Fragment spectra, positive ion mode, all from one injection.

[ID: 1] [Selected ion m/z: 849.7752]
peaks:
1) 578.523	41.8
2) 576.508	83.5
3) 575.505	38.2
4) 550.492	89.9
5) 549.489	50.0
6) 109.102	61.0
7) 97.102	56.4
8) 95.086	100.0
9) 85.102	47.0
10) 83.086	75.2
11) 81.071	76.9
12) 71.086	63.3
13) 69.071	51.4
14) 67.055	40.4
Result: Ion formula probably C53H102NO6+. RT = 22.2 min Collision energy 27.5.

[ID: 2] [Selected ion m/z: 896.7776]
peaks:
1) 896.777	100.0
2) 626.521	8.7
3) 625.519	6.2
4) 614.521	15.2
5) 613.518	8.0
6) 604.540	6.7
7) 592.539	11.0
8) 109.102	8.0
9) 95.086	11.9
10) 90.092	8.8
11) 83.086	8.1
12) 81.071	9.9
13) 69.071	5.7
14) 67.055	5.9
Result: Ion formula probably C56H104NaO6+. Likely class: Glycerolipids. What was isolated is the M+1 isotope of that ion. Estimated probability 0.90. RT = 21.9 min Collision energy 27.5.

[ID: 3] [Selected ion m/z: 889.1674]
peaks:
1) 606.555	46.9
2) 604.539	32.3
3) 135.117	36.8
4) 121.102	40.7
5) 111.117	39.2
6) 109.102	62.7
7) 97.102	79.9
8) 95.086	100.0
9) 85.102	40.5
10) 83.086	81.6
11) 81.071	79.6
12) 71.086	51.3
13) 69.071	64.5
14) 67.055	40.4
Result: By mass alone: 111.117 C8H15+, 109.102 C8H13+, 97.102 C7H13+, 95.086 C7H11+, 85.102 C6H13+, 83.086 C6H11+, 81.071 C6H9+, 71.086 C5H11+, 69.071 C5H9+, 67.055 C5H7+. The spectrum may be mixed. RT = 22.7 min Collision energy 27.5.

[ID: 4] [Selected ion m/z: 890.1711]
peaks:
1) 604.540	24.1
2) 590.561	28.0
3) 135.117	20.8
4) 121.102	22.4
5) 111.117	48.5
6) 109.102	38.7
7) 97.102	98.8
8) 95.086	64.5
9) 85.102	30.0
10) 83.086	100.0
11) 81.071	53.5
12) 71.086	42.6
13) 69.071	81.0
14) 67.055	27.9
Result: By mass alone: 111.117 C8H15+, 109.102 C8H13+, 97.102 C7H13+, 95.086 C7H11+, 85.102 C6H13+, 83.086 C6H11+, 81.071 C6H9+, 71.086 C5H11+, 69.071 C5H9+, 67.055 C5H7+. RT = 22.7 min Collision energy 27.5.

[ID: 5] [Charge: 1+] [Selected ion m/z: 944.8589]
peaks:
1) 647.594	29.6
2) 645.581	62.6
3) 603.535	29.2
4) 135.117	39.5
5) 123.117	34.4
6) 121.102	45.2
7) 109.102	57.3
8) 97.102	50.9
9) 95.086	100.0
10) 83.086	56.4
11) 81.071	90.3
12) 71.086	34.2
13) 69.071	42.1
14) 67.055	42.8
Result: Ion formula probably C60H112NO6+. What was isolated is the M+2 isotope of that ion. Estimated probability 0.53. RT = 22.4 min Collision energy 27.5.

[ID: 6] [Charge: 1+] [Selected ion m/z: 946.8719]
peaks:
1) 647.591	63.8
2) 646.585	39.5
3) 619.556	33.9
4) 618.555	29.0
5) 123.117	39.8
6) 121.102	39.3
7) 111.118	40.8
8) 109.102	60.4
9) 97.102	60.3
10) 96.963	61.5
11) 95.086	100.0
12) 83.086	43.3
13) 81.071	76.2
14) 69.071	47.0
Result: Ion formula probably C60H114NO6+. What was isolated is the M+2 isotope of that ion. Estimated probability 0.62. RT = 22.6 min Collision energy 27.5.

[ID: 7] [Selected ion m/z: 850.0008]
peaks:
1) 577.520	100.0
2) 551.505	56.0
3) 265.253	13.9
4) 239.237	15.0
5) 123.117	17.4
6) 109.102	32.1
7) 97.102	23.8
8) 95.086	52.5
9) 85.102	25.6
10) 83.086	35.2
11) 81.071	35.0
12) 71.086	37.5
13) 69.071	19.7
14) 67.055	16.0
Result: By mass alone: 109.102 C8H13+, 97.102 C7H13+, 95.086 C7H11+, 85.102 C6H13+, 83.086 C6H11+, 81.071 C6H9+, 71.086 C5H11+, 69.071 C5H9+, 67.055 C5H7+. The spectrum may be mixed. RT = 21.8 min Collision energy 27.5.

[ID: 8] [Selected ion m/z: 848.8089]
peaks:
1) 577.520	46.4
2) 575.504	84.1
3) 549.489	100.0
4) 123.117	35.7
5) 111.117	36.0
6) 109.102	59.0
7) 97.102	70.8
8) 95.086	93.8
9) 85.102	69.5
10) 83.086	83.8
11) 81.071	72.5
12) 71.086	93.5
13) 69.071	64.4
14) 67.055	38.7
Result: Ion formula probably C54H106NO5+. The spectrum may be mixed. RT = 22.5 min Collision energy 27.5.
Fragment ions: 577.520 C37H69O4+ | 549.489 C35H65O4+ | 111.117 C8H15+ | 109.102 C8H13+ | 97.102 C7H13+ | 95.086 C7H11+ | 85.102 C6H13+ | 83.086 C6H11+ | 81.071 C6H9+ | 71.086 C5H11+ | 69.071 C5H9+ | 67.055 C5H7+

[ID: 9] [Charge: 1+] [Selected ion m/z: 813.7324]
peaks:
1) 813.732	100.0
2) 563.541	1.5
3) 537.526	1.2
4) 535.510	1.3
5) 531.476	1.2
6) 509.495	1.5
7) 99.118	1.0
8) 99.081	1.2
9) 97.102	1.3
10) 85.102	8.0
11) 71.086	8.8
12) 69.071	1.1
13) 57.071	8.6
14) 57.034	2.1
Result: Ion formula probably C51H98NaO5+. RT = 22.2 min Collision energy 27.5.
Fragment ions: 813.732 C51H98NaO5+ precursor | 537.526 C35H69O3+ | 531.476 C33H64NaO3+ | 509.495 C33H65O3+ | 99.118 C7H15+ | 99.081 C6H11O+ | 97.102 C7H13+ | 85.102 C6H13+ | 71.086 C5H11+ | 69.071 C5H9+ | 57.071 C4H9+ | 57.034 C3H5O+

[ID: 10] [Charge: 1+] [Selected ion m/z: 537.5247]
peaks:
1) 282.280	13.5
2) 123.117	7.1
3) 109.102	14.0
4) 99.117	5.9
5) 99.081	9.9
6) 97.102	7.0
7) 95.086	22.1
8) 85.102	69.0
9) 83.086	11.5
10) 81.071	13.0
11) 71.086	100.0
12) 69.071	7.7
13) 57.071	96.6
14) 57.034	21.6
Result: Ion formula probably C35H69O3+. Estimated probability 0.60. RT = 22.5 min Collision energy 27.5.
Fragment ions: 109.102 C8H13+ | 99.117 C7H15+ | 99.081 C6H11O+ | 97.102 C7H13+ | 95.086 C7H11+ | 85.102 C6H13+ | 83.086 C6H11+ | 81.071 C6H9+ | 71.086 C5H11+ | 69.071 C5H9+ | 57.071 C4H9+ | 57.034 C3H5O+

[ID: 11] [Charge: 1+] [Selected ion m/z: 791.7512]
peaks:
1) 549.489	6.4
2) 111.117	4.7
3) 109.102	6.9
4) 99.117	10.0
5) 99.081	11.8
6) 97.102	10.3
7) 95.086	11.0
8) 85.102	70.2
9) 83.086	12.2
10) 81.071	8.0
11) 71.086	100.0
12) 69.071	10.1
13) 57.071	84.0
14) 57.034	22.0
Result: Ion formula probably C51H99O5+. RT = 22.3 min Collision energy 27.5.
Fragment ions: 549.489 C35H65O4+ | 111.117 C8H15+ | 109.102 C8H13+ | 99.117 C7H15+ | 99.081 C6H11O+ | 97.102 C7H13+ | 95.086 C7H11+ | 85.102 C6H13+ | 83.086 C6H11+ | 81.071 C6H9+ | 71.086 C5H11+ | 69.071 C5H9+ | 57.071 C4H9+ | 57.034 C3H5O+

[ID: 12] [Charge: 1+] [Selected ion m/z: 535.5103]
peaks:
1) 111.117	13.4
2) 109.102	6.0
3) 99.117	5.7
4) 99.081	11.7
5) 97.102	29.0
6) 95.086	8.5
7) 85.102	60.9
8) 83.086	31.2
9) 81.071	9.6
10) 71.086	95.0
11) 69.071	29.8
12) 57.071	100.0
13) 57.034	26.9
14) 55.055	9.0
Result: By mass alone: 111.117 C8H15+, 109.102 C8H13+, 99.117 C7H15+, 99.081 C6H11O+, 97.102 C7H13+, 95.086 C7H11+, 85.102 C6H13+, 83.086 C6H11+, 81.071 C6H9+, 71.086 C5H11+, 69.071 C5H9+. RT = 22.2 min Collision energy 27.5.

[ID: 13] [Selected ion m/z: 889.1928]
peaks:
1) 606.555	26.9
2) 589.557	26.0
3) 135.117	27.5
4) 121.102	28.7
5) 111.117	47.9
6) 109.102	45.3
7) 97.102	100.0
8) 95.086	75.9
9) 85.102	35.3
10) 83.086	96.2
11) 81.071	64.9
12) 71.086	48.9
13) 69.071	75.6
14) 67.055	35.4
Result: By mass alone: 111.117 C8H15+, 109.102 C8H13+, 97.102 C7H13+, 95.086 C7H11+, 85.102 C6H13+, 83.086 C6H11+, 81.071 C6H9+, 71.086 C5H11+, 69.071 C5H9+, 67.055 C5H7+. The spectrum may be mixed. RT = 22.7 min Collision energy 27.5.

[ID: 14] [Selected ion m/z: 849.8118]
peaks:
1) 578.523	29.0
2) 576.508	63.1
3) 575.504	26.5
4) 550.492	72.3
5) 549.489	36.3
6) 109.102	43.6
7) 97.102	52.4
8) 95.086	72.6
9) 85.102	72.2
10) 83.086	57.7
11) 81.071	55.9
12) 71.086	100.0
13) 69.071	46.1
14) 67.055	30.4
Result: Ion formula probably C54H106NO5+. The spectrum may be mixed. RT = 22.5 min Collision energy 27.5.

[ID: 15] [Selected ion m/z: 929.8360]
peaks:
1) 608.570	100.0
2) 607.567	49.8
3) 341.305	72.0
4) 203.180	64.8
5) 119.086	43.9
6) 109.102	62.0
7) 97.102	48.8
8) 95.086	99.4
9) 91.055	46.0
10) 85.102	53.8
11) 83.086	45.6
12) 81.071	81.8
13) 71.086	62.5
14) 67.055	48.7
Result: Composition C59H110NO6+; not identified further. Likely class: Glycerolipids. What was isolated is the M+1 isotope of that ion. Estimated probability 0.98. RT = 22.7 min Collision energy 27.5.

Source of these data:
Source: Homo sapiens
Mass spectrometer: Thermo Q Exactive Orbitrap
Study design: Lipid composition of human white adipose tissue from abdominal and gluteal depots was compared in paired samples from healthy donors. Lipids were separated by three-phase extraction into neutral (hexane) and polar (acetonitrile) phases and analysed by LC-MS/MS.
Sample: clinical group: healthy; material: adipose tissue; extract: hexane phase (neutral lipids); sample source: Abdominal WAT; extraction phase: HEX
Title: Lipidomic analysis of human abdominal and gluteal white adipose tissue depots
